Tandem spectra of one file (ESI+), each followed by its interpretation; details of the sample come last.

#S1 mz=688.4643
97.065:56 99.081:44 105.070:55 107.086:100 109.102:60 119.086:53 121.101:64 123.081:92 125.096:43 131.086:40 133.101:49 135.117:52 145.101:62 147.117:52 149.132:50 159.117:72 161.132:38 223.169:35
Low-mass fragments fit 161.132 C12H17+, 159.117 C12H15+, 147.117 C11H15+, 145.101 C11H13+, 135.117 C10H15+, 133.101 C10H13+, 131.086 C10H11+, 121.101 C9H13+, 119.086 C9H11+, 109.102 C8H13+, 107.086 C8H11+, 105.070 C8H9+, 99.081 C6H11O+, 97.065 C6H9O+. Formula candidates: C36H66NO11+ 0.35. RT = 16.3 min

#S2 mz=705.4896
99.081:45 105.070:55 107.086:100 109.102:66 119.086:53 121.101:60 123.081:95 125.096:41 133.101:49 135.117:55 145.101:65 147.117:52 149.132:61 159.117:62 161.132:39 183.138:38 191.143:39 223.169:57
Low-mass fragments fit 161.132 C12H17+, 159.117 C12H15+, 149.132 C11H17+, 147.117 C11H15+, 145.101 C11H13+, 135.117 C10H15+, 133.101 C10H13+, 121.101 C9H13+, 119.086 C9H11+, 109.102 C8H13+, 107.086 C8H11+, 105.070 C8H9+, 99.081 C6H11O+. RT = 16.3 min

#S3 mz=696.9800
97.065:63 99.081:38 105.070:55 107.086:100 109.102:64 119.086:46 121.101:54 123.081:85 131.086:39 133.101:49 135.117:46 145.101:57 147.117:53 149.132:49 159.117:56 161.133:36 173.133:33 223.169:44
Best ion formula, uncertain: C28H19BrNaO15+. RT = 16.3 min

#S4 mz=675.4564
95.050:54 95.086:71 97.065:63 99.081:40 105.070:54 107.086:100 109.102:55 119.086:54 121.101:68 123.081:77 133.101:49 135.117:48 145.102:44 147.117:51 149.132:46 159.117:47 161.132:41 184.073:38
Low-mass fragments fit 161.132 C12H17+, 159.117 C12H15+, 147.117 C11H15+, 145.102 C11H13+, 135.117 C10H15+, 133.101 C10H13+, 123.081 C8H11O+, 121.101 C9H13+, 119.086 C9H11+, 109.102 C8H13+, 107.086 C8H11+, 105.070 C8H9+, 99.081 C6H11O+, 97.065 C6H9O+, 95.086 C7H11+, 95.050 C6H7O+. RT = 16.3 min

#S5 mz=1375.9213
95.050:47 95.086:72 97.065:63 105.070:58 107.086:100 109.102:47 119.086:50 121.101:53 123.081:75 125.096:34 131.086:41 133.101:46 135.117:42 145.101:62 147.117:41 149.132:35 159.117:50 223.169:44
[M+H]+ of C77H130O20; a weak lead is Swinholide B, COC1CC(O)CC(O)C(C)C(C(C)C(O)C(C)CCC2CC(OC)CC(C)O2)OC(=O)C=CC(C)=CCC(O)CC2CC=CC(CC(OC)C(C)C(O)CC(O)C(C)C(C(C)C(O)C(C)CCC3CC(OC)CC(C)O3)OC(=O)C=CC(C)=CCC(O)CC3CC=CC(C1)O3)O2 or something close to it. RT = 16.3 min.
Peak assignments: m/z 95.050 C6H7O+ | m/z 95.086 C7H11+ | m/z 97.065 C6H9O+ | m/z 105.070 C8H9+ | m/z 107.086 C8H11+ | m/z 109.102 C8H13+ | m/z 119.086 C9H11+ | m/z 121.101 C9H13+ | m/z 123.081 C8H11O+ | m/z 125.096 C8H13O+ | m/z 131.086 C10H11+ | m/z 133.101 C10H13+ | m/z 135.117 C10H15+ | m/z 145.101 C11H13+ | m/z 147.117 C11H15+ | m/z 149.132 C11H17+ | m/z 159.117 C12H15+

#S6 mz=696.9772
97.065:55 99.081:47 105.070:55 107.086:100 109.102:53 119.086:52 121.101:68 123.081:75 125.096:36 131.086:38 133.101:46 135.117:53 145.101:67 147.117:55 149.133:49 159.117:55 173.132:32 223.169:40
Low-mass fragments fit 173.132 C13H17+, 159.117 C12H15+, 149.133 C11H17+, 147.117 C11H15+, 145.101 C11H13+, 135.117 C10H15+, 133.101 C10H13+, 131.086 C10H11+, 121.101 C9H13+, 119.086 C9H11+, 109.102 C8H13+, 107.086 C8H11+, 105.070 C8H9+, 99.081 C6H11O+, 97.065 C6H9O+. RT = 16.3 min

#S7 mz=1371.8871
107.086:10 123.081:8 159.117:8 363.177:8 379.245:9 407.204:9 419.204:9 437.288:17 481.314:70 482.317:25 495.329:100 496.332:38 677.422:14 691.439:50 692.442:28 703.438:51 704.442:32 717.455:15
Low-mass fragments fit 123.081 C8H11O+, 107.086 C8H11+. RT = 16.3 min

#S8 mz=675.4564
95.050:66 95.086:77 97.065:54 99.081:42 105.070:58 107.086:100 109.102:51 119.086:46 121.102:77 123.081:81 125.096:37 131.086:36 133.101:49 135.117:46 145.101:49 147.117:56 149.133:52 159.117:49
Low-mass fragments fit 149.133 C11H17+, 147.117 C11H15+, 145.101 C11H13+, 135.117 C10H15+, 133.101 C10H13+, 131.086 C10H11+, 125.096 C8H13O+, 123.081 C8H11O+, 121.102 C9H13+, 119.086 C9H11+, 109.102 C8H13+, 107.086 C8H11+, 105.070 C8H9+, 99.081 C6H11O+, 97.065 C6H9O+, 95.086 C7H11+, 95.050 C6H7O+. Formula candidates: C38H63N2O8+ 0.12. RT = 16.3 min

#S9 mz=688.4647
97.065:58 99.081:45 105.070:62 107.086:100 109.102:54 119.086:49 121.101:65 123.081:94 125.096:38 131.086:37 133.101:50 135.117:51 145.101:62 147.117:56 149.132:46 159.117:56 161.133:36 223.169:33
Low-mass fragments fit 161.133 C12H17+, 159.117 C12H15+, 149.132 C11H17+, 147.117 C11H15+, 145.101 C11H13+, 135.117 C10H15+, 133.101 C10H13+, 131.086 C10H11+, 121.101 C9H13+, 119.086 C9H11+, 109.102 C8H13+, 107.086 C8H11+, 105.070 C8H9+, 99.081 C6H11O+, 97.065 C6H9O+. Formula candidates: C36H66NO11+ 0.12. RT = 16.3 min

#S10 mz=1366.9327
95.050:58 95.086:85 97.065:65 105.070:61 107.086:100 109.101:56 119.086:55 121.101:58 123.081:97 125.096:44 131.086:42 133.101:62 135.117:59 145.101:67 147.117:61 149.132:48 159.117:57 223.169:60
Low-mass fragments fit 145.101 C11H13+, 135.117 C10H15+, 133.101 C10H13+, 131.086 C10H11+, 121.101 C9H13+, 119.086 C9H11+, 109.101 C8H13+, 107.086 C8H11+, 105.070 C8H9+, 97.065 C6H9O+, 95.086 C7H11+, 95.050 C6H7O+. RT = 16.3 min

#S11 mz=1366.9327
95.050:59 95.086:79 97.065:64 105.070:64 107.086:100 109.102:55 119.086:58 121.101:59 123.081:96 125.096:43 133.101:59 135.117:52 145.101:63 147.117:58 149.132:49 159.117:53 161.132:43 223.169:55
Low-mass fragments fit 159.117 C12H15+, 149.132 C11H17+, 147.117 C11H15+, 145.101 C11H13+, 135.117 C10H15+, 133.101 C10H13+, 121.101 C9H13+, 119.086 C9H11+, 109.102 C8H13+, 107.086 C8H11+, 105.070 C8H9+, 97.065 C6H9O+, 95.086 C7H11+, 95.050 C6H7O+. RT = 16.3 min

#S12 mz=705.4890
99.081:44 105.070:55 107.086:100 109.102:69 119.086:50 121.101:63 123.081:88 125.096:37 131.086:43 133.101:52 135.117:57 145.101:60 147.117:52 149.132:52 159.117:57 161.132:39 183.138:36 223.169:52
Low-mass fragments fit 159.117 C12H15+, 149.132 C11H17+, 147.117 C11H15+, 145.101 C11H13+, 135.117 C10H15+, 133.101 C10H13+, 131.086 C10H11+, 123.081 C8H11O+, 121.101 C9H13+, 119.086 C9H11+, 109.102 C8H13+, 107.086 C8H11+, 105.070 C8H9+, 99.081 C6H11O+. RT = 16.3 min

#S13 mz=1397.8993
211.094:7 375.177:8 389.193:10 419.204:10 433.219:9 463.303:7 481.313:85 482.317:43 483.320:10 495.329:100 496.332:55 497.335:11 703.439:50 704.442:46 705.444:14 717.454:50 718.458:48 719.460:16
[M+Na]+ of C77H130O20; a weak lead is swinholide B, COC1CC(C)OC(CCC(C)C(O)C(C)C2OC(=O)C=CC(C)=CCC(O)CC3C=CCC(CC(OC)C(C)C(O)CC(O)C(C)C(C(C)C(O)C(C)CCC4CC(OC)CC(C)O4)OC(=O)C=CC(C)=CCC(O)CC4C=CCC(CC(OC)CC(O)CC(O)C2C)O4)O3)C1 or something close to it. RT = 16.3 min.
Peak assignments: m/z 211.094 C9H16NaO4+ | m/z 375.177 C28H23O+ | m/z 389.193 C29H25O+ | m/z 419.204 C30H27O2+ | m/z 433.219 C31H29O2+ | m/z 463.303 C34H39O+ | m/z 482.317 C32H43NaO2+• | m/z 495.329 C35H43O2+ | m/z 496.332 C33H45NaO2+•

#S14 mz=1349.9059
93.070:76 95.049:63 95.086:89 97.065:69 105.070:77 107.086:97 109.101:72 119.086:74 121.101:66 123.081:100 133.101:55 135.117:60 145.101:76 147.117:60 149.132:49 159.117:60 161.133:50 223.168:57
Low-mass fragments fit 161.133 C12H17+, 147.117 C11H15+, 145.101 C11H13+, 133.101 C10H13+, 121.101 C9H13+, 119.086 C9H11+, 109.101 C8H13+, 107.086 C8H11+, 105.070 C8H9+, 97.065 C6H9O+, 95.086 C7H11+, 95.049 C6H7O+, 93.070 C7H9+. RT = 16.3 min

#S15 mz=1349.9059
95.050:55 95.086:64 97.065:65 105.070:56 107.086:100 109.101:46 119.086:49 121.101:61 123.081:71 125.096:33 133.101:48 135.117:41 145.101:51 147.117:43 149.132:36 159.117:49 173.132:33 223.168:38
Low-mass fragments fit 173.132 C13H17+, 159.117 C12H15+, 145.101 C11H13+, 135.117 C10H15+, 133.101 C10H13+, 123.081 C8H11O+, 121.101 C9H13+, 119.086 C9H11+, 109.101 C8H13+, 107.086 C8H11+, 105.070 C8H9+, 97.065 C6H9O+, 95.086 C7H11+, 95.050 C6H7O+. RT = 16.3 min

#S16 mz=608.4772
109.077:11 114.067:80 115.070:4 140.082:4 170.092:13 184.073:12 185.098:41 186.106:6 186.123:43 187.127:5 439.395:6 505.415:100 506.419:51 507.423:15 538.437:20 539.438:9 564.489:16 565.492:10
Precursor loses CO2 to 564.489. Low-mass fragments fit 170.092 C7H12N3O2+, 114.067 C4H8N3O+, 109.077 C6H9N2+. RT = 16.3 min

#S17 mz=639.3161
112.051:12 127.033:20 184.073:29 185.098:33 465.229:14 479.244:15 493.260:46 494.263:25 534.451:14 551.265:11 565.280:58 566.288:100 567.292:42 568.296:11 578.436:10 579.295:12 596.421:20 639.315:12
Precursor loses C6H10O4 to 493.260. Low-mass fragments fit 112.051 C4H6N3O+. RT = 16.3 min

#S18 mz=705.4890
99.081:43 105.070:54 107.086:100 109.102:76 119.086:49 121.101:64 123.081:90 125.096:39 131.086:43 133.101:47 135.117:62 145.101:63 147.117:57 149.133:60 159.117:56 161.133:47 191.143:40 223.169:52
Low-mass fragments fit 161.133 C12H17+, 149.133 C11H17+, 147.117 C11H15+, 145.101 C11H13+, 135.117 C10H15+, 133.101 C10H13+, 131.086 C10H11+, 121.101 C9H13+, 119.086 C9H11+, 109.102 C8H13+, 107.086 C8H11+, 105.070 C8H9+, 99.081 C6H11O+. RT = 16.3 min

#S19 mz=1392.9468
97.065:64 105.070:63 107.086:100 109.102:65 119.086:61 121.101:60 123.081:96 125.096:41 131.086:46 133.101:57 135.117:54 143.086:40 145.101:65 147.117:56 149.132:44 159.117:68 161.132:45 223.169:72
Likely formula C77H130O20 ([M+NH4]+, ion C77H134NO20+). RT = 16.4 min.
Peak assignments: m/z 97.065 C6H9O+ | m/z 105.070 C8H9+ | m/z 107.086 C8H11+ | m/z 109.102 C8H13+ | m/z 119.086 C9H11+ | m/z 121.101 C9H13+ | m/z 123.081 C8H11O+ | m/z 125.096 C8H13O+ | m/z 131.086 C10H11+ | m/z 133.101 C10H13+ | m/z 135.117 C10H15+ | m/z 143.086 C11H11+ | m/z 145.101 C11H13+ | m/z 147.117 C11H15+ | m/z 149.132 C11H17+ | m/z 159.117 C12H15+ | m/z 161.132 C12H17+

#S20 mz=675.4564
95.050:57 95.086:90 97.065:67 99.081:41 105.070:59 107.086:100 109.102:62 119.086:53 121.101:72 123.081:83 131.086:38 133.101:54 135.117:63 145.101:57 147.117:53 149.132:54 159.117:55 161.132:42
Low-mass fragments fit 161.132 C12H17+, 159.117 C12H15+, 149.132 C11H17+, 147.117 C11H15+, 135.117 C10H15+, 133.101 C10H13+, 131.086 C10H11+, 121.101 C9H13+, 119.086 C9H11+, 109.102 C8H13+, 107.086 C8H11+, 105.070 C8H9+, 99.081 C6H11O+, 97.065 C6H9O+, 95.086 C7H11+, 95.050 C6H7O+. RT = 16.4 min

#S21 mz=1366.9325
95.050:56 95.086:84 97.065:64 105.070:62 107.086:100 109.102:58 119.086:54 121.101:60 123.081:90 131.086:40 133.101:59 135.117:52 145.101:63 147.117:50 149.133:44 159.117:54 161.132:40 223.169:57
Low-mass fragments fit 161.132 C12H17+, 159.117 C12H15+, 149.133 C11H17+, 147.117 C11H15+, 145.101 C11H13+, 135.117 C10H15+, 133.101 C10H13+, 131.086 C10H11+, 121.101 C9H13+, 119.086 C9H11+, 109.102 C8H13+, 107.086 C8H11+, 105.070 C8H9+, 97.065 C6H9O+, 95.086 C7H11+, 95.050 C6H7O+. RT = 16.4 min

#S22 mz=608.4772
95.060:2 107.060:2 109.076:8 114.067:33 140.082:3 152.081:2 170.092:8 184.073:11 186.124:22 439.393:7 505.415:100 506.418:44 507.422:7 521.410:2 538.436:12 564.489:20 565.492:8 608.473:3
Precursor loses CO2 to 564.489. Low-mass fragments fit 170.092 C7H12N3O2+, 114.067 C4H8N3O+, 109.076 C6H9N2+. RT = 16.4 min

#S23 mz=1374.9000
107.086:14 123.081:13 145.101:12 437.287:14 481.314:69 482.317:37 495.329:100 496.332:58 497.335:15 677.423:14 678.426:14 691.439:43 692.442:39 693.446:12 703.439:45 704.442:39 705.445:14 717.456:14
Low-mass fragments fit 145.101 C11H13+, 107.086 C8H11+. RT = 16.4 min

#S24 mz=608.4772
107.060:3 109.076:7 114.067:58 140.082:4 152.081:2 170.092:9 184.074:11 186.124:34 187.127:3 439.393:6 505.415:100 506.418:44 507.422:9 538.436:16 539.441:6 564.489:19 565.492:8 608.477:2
Precursor loses CO2 to 564.489. Low-mass fragments fit 170.092 C7H12N3O2+, 114.067 C4H8N3O+, 109.076 C6H9N2+. RT = 16.4 min

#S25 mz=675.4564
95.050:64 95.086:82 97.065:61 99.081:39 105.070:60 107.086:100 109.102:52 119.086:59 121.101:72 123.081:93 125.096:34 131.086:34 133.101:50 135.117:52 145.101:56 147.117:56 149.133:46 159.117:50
Low-mass fragments fit 159.117 C12H15+, 149.133 C11H17+, 147.117 C11H15+, 145.101 C11H13+, 135.117 C10H15+, 133.101 C10H13+, 131.086 C10H11+, 125.096 C8H13O+, 121.101 C9H13+, 119.086 C9H11+, 109.102 C8H13+, 107.086 C8H11+, 105.070 C8H9+, 99.081 C6H11O+, 97.065 C6H9O+, 95.086 C7H11+, 95.050 C6H7O+. Formula candidates: C50H59O+ 0.17; C38H63N2O8+ 0.11. RT = 16.4 min

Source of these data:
Sample origin: Theonella swinhoei
Acquired on: Q Exactive
Preparation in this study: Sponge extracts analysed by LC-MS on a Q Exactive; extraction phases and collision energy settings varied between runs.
Material: sponge tissue
Dataset: Theonella swinhoei (white chemotype)
